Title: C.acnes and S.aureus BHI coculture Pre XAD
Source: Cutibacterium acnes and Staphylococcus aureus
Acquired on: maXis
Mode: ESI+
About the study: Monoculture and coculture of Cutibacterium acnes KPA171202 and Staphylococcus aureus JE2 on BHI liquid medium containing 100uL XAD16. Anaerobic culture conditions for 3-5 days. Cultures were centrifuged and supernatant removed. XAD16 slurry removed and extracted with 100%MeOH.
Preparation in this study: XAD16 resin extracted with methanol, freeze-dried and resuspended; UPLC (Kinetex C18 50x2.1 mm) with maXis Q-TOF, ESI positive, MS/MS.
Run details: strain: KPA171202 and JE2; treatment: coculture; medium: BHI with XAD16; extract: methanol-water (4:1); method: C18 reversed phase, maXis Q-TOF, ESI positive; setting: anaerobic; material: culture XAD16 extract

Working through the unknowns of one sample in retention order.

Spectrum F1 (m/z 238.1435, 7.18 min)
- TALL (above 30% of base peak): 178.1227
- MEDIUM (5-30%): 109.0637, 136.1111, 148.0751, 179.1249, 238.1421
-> C13H20NO3+; most likely C13H19NO3 as [M+H]+. No structure assigned. A better scan would help confirm this.
Fragment ions: 238.1421: C13H20NO3+ precursor; 178.1227: C11H16NO+ (loss of C2H4O2); 148.0751: C9H10NO+ (loss of C4H10O2); 136.1111: C9H14N+

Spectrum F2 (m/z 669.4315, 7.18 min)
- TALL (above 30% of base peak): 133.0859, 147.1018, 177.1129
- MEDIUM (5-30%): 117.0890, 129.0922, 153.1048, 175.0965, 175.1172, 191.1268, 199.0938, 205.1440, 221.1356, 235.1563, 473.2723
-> Low-mass fragments fit 147.1018 C7H15O3+, 133.0859 C6H13O3+. Formula: undetermined. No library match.

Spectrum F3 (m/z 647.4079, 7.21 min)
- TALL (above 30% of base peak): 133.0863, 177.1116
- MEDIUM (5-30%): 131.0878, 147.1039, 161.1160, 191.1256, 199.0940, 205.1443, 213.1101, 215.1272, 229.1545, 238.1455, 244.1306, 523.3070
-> Low-mass fragments fit 133.0863 C6H13O3+. Formula: undetermined. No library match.

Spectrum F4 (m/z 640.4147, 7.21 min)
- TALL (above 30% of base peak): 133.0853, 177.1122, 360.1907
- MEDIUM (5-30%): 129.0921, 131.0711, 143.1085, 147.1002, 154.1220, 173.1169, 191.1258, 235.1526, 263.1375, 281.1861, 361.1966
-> Low-mass fragments fit 173.1169 C9H17O3+. Formula: undetermined. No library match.

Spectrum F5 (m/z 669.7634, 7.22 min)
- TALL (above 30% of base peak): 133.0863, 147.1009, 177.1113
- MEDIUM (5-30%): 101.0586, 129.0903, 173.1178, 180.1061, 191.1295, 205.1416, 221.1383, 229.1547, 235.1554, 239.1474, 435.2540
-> Low-mass fragments fit 173.1178 C9H17O3+, 133.0863 C6H13O3+. Formula: undetermined. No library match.

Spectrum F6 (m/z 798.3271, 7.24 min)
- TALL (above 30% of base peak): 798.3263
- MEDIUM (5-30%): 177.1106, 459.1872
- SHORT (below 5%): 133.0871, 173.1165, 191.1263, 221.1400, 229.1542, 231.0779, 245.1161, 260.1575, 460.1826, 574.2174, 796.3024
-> C35H49N7NaO13+; most likely C35H49N7O13 as [M+Na]+. No structure assigned. Likely class: Polypeptides. This ion alone may not settle the call.
Fragment ions: 798.3263: C35H49N7NaO13+ precursor; 260.1575: C9H23N3NaO4+; 245.1161: C13H15N3O2+•; 231.0779: C15H12NaO+; 229.1542: C11H21N2O3+; 221.1400: C11H17N4O+; 191.1263: C8H16N4Na+; 177.1106: C7H14N4Na+; 173.1165: C9H17O3+

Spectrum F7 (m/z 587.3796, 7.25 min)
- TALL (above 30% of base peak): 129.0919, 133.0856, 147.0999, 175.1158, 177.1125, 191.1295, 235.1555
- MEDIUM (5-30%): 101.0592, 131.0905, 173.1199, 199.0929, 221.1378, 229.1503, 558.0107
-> Low-mass fragments fit 133.0856 C6H13O3+. Formula: undetermined. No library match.

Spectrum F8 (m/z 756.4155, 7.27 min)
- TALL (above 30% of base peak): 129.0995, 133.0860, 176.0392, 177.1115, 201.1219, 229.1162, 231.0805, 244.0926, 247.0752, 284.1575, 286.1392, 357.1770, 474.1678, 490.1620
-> Low-mass fragments fit 133.0860 C6H13O3+. Formula: undetermined. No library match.

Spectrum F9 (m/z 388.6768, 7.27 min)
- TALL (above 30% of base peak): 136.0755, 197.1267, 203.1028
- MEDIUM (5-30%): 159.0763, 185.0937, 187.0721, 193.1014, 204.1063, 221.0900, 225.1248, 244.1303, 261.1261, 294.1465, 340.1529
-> Low-mass fragments fit 159.0763 C6H11N2O3+, 136.0755 C8H10NO+. Formula: undetermined. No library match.

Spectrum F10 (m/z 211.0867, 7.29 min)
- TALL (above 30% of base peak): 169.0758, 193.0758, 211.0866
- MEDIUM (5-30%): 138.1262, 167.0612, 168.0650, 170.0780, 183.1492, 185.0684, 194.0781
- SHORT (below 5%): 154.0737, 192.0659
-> [M+H]+ of C13H10N2O; best candidate, uncertain: 1-acetyl beta carboline, CC(=O)c1nccc2c1[nH]c1ccccc12. This spectrum alone may not be enough to confirm it.
Possible structures for C13H10N2O [M+H]+ (probability): 1-acetyl beta carboline, CC(=O)c1nccc2c1[nH]c1ccccc12 (0.56); something else (0.44)
Fragment ions: 211.0866: C13H11N2O+ precursor; 193.0758: C13H9N2+ (loss of H2O); 169.0758: C11H9N2+ (loss of C2H2O); 167.0612: C11H7N2+ (loss of C2H4O)

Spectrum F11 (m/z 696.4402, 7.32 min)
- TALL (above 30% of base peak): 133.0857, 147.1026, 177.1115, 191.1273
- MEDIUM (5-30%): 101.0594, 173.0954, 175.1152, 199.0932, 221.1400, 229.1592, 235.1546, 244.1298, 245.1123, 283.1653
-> [M+NH4]+ of C30H62O16, probably HO-PEG15-OH, OCCOCCOCCOCCOCCOCCOCCOCCOCCOCCOCCOCCOCCOCCOCCO. A better scan would help confirm this.
Possible structures for C30H62O16 [M+NH4]+ (probability): HO-PEG15-OH, OCCOCCOCCOCCOCCOCCOCCOCCOCCOCCOCCOCCOCCOCCOCCO (0.76); something else (0.24)
Fragment ions: 235.1546: C11H23O5+; 229.1592: C16H21O+; 191.1273: C9H19O4+; 177.1115: C8H17O4+ (*CCOCCOCCOCCO); 173.0954: C12H13O+; 147.1026: C7H15O3+; 133.0857: C6H13O3+ (*CCOCCOCCO); 101.0594: C5H9O2+

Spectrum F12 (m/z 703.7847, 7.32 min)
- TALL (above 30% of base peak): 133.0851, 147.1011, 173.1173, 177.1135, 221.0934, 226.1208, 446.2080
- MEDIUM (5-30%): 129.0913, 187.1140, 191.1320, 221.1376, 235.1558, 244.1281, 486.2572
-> Low-mass fragments fit 173.1173 C9H17O3+, 147.1011 C7H15O3+, 129.0913 C7H13O2+. Formula: undetermined. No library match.

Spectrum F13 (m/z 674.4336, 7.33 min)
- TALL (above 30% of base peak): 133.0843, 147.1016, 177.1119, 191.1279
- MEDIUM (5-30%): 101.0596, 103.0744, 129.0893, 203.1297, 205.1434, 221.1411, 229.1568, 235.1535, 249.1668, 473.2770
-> Low-mass fragments fit 147.1016 C7H15O3+, 101.0596 C5H9O2+. Formula: undetermined. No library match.

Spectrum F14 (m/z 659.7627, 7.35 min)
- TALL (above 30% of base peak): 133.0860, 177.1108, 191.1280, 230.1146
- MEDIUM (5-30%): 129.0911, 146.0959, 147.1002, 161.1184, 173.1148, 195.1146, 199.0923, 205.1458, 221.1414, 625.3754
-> Low-mass fragments fit 146.0959 C10H12N+, 133.0860 C6H13O3+, 129.0911 C7H13O2+. Formula: undetermined. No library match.

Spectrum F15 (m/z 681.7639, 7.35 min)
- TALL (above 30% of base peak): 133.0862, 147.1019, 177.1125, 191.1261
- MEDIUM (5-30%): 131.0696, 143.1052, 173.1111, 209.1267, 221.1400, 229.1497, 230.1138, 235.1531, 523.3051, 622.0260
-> Low-mass fragments fit 147.1019 C7H15O3+, 133.0862 C6H13O3+. Formula: undetermined. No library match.

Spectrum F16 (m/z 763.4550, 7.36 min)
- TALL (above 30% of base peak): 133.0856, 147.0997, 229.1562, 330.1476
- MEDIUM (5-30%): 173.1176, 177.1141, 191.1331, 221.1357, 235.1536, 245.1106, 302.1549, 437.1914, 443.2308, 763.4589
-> Low-mass fragments fit 173.1176 C9H17O3+, 133.0856 C6H13O3+. Formula: undetermined. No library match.

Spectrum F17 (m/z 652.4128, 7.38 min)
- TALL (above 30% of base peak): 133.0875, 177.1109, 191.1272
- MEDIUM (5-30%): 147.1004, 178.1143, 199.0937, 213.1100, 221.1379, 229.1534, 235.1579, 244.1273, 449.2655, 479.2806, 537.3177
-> Ion formula probably C28H62NO15+. A better scan would help confirm this.

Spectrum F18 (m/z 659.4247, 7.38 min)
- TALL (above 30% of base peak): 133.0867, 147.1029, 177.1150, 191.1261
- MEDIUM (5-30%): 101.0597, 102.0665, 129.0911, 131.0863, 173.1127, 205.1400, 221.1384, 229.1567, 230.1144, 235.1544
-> Low-mass fragments fit 129.0911 C7H13O2+, 102.0665 C3H8N3O+, 101.0597 C5H9O2+. Formula: undetermined. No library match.

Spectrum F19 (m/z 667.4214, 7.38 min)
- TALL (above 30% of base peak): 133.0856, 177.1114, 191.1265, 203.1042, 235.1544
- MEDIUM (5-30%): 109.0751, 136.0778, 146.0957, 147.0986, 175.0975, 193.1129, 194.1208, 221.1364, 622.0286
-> Low-mass fragments fit 133.0856 C6H13O3+. Formula: undetermined. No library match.

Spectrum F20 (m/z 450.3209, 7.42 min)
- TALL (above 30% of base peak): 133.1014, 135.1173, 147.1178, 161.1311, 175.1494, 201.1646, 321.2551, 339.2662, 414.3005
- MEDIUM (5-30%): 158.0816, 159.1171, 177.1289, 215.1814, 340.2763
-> Ion formula C26H44NO5+; adduct and structure open. A better scan would help confirm this.

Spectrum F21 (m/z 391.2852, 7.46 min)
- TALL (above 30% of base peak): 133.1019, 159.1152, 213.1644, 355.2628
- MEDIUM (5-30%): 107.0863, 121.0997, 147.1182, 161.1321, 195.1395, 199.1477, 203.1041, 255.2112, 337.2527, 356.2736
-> C24H39O4+; most likely C24H38O4 as [M+H]+. No structure assigned. Likely class: Steroids and steroid derivatives.
Possible structures for C24H38O4 [M+H]+ (probability): 3beta,6beta-Dihydroxychol-4-en-24-oic Acid, CC(CCC(=O)O)C1CCC2C3CC(O)C4=CC(O)CCC4(C)C3CCC12C (0.06); 3beta,7beta-Dihydroxychol-5-en-24-oic Acid, CC(CCC(=O)O)C1CCC2C3C(O)C=C4CC(O)CCC4(C)C3CCC12C (0.06); something else (0.88)
Fragment ions: 355.2628: C24H35O2+ (loss of 2 H2O); 337.2527: C24H33O+ (loss of 3 H2O); 255.2112: C19H27+; 213.1644: C16H21+; 199.1477: C15H19+; 161.1321: C12H17+; 133.1019: C10H13+; 107.0863: C8H11+

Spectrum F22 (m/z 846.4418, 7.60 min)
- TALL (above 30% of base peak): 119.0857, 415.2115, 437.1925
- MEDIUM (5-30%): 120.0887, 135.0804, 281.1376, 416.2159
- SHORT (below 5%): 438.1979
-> Low-mass fragments fit 135.0804 C9H11O+, 119.0857 C9H11+. Formula: undetermined. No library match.

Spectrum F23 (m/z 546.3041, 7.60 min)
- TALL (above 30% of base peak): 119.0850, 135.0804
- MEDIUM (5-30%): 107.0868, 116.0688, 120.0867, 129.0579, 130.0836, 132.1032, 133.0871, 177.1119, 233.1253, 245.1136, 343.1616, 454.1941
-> Ion formula probably C30H44NO8+. A better scan would help confirm this.
Fragment ions: 343.1616: C16H25NO7+•; 135.0804: C9H11O+; 119.0850: C9H11+

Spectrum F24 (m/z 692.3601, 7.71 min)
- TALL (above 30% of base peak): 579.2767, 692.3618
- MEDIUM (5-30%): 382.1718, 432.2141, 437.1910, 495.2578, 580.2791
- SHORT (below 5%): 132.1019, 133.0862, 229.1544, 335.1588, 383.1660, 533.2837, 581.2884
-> C35H51N5NaO8+; most likely C35H51N5O8 as [M+Na]+. No structure assigned. This ion alone may not settle the call.
Fragment ions: 692.3618: C35H51N5NaO8+ precursor; 533.2837: C26H42N2NaO8+; 495.2578: C25H36N4NaO5+; 382.1718: C16H24N5O6+; 229.1544: C11H21N2O3+; 132.1019: C6H14NO2+

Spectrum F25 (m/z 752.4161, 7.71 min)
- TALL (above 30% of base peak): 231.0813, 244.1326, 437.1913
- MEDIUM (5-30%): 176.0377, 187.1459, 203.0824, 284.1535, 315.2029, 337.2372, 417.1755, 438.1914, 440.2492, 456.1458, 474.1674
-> Formula: undetermined. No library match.

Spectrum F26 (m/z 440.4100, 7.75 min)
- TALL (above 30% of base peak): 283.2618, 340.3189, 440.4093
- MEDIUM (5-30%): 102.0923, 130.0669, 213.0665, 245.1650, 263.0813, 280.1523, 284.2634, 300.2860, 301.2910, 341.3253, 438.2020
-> Ion formula C27H54NO3+; adduct and structure open. A better scan would help confirm this.

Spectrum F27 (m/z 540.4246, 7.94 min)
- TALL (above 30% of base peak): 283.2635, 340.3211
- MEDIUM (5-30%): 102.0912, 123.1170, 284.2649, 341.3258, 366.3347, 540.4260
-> C31H58NO6+; most likely C31H57NO6 as [M+H]+. No structure assigned. Likely class: Fatty Acyls.
Possible structures for C31H57NO6 [M+H]+ (probability): CCCCCCCCCCCCCCCC(=O)OCCN1C(C)(C)CC(OC(=O)CCC(=O)O)CC1(C)C (in silico) (0.23); something else (0.77)
Fragment ions: 540.4260: C31H58NO6+ precursor; 340.3211: C21H42NO2+; 283.2635: C18H35O2+; 123.1170: C9H15+; 102.0912: C5H12NO+

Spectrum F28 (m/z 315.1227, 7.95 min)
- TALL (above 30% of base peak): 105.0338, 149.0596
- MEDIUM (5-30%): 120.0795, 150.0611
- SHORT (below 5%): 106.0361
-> [M+H]+ of C18H18O5, probably Diethylene glycol dibenzoate, O=C(OCCOCCOC(=O)c1ccccc1)c1ccccc1. A better scan would help confirm this.
Possible structures for C18H18O5 [M+H]+ (probability): Diethylene glycol dibenzoate, O=C(OCCOCCOC(=O)c1ccccc1)c1ccccc1 (0.72); 2-[2-(2-benzoyloxyethoxy)ethyl]benzoic acid, O=C(OCCOCCc1ccccc1C(=O)O)c1ccccc1 (0.06); something else (0.22)
Fragment ions: 149.0596: C9H9O2+ (*CCOC(=O)c1ccccc1); 105.0338: C7H5O+ benzoyl

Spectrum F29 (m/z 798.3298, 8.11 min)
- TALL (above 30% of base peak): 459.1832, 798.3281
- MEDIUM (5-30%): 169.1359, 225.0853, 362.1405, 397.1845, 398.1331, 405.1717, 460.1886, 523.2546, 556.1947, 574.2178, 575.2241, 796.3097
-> C35H49N7NaO13+; most likely C35H49N7O13 as [M+Na]+. No structure assigned. This ion alone may not settle the call.
